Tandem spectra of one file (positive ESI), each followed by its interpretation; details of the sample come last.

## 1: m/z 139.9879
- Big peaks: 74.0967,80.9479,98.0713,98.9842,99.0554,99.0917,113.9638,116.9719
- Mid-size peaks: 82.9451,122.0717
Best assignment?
Likely inorganic or metal-containing ion. This scan alone may not settle the call. (p = 0.78). Eluted at 5.3 min.

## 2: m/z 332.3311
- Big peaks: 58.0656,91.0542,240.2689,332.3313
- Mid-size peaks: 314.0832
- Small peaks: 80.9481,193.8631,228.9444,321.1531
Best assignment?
[M]+ of C23H42N; probably Benzyl-dimethyl-tetradecylammonium, CCCCCCCCCCCCCC[N+](C)(C)Cc1ccccc1 or a near isomer. Likely class: Benzene and substituted derivatives. (p = 0.85). Eluted at 5.3 min.
Annotated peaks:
- 332.3313: precursor
- 240.2689: C16H34N+
- 91.0542: C7H7+
- 58.0656: C3H8N+
Chance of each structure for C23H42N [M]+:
- Benzyl-dimethyl-tetradecylammonium, CCCCCCCCCCCCCC[N+](C)(C)Cc1ccccc1, p=0.85
- none of these, p=0.15

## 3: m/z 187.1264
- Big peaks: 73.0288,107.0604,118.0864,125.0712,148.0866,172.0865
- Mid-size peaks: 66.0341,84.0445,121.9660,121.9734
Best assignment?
Best ion formula, uncertain: C9H19N2S+. This scan alone may not settle the call. Some main peaks are unassigned, so the spectrum may be mixed. Eluted at 5.3 min.

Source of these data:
MS platform: Q Exactive
Run type: blank
Method: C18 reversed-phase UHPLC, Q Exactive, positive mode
Data set: EMP 500 Metabolomics
